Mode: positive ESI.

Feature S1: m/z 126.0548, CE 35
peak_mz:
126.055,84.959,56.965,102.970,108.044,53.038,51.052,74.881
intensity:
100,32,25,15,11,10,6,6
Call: Likely formula C6H7NO2 ([M+H]+, ion C6H8NO2+). The spectrum may be mixed. RT = 470 s

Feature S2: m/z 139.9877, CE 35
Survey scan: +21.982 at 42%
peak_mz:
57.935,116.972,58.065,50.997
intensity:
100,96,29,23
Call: Reads as inorganic or metal-containing ion. RT = 471 s

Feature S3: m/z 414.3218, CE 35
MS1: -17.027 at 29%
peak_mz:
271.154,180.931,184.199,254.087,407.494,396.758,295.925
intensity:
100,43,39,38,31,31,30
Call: Tentative composition C23H44NO5+. This scan alone may not settle the call. Some main peaks are unassigned, so the spectrum may be mixed. RT = 470 s

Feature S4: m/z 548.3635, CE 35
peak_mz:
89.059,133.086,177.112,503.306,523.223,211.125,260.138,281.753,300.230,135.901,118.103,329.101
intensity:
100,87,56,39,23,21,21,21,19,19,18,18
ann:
C4H9O2+,C6H13O3+,C8H17O4+,C22H47O12+ (C2H7N lost),-,-,-,-,C20H30NO+,-,-,-
Call: Likely formula C24H50O12 ([M+NH4]+, ion C24H54NO12+). Class: Organooxygen compounds. The spectrum may be mixed. RT = 471 s.
Chance of each structure for C24H50O12 [M+NH4]+: CCOCCOCCOCCOCCOCCOCCOCCOCCOCCOCCOCCO (in silico), p=0.08; OCCOCCOCCOCCOCCCCOCCOCCOCCOCCOCCOCCO (in silico), p=0.03; something else, p=0.89

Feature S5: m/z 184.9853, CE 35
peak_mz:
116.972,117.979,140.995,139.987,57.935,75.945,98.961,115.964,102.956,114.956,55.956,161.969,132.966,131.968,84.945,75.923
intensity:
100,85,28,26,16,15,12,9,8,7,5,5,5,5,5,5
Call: Reads as inorganic or metal-containing ion. RT = 471 s

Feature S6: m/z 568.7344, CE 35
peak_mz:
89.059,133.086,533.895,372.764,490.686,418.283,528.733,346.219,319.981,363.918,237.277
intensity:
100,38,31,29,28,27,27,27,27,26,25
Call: No formula scored well. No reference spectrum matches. The spectrum may be mixed. RT = 471 s

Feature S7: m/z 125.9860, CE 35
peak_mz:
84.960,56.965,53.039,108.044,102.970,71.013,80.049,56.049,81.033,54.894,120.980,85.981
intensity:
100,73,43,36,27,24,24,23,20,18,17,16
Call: No formula scored well. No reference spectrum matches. The spectrum may be mixed. RT = 471 s

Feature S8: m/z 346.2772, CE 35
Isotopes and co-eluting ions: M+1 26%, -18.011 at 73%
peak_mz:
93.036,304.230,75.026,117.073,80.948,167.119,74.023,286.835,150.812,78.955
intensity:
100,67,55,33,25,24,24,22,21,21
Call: Losses from the precursor: C3H6 to 304.230. No formula scored well. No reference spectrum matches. RT = 471 s

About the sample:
Mass spectrometer: Obitrap ID-X Tribrid
Study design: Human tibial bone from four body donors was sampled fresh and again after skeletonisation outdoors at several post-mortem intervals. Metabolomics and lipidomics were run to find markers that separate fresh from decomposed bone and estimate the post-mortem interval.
Sample metadata: run type: blank; method: HILIC, positive ESI, metabolomics
Dataset: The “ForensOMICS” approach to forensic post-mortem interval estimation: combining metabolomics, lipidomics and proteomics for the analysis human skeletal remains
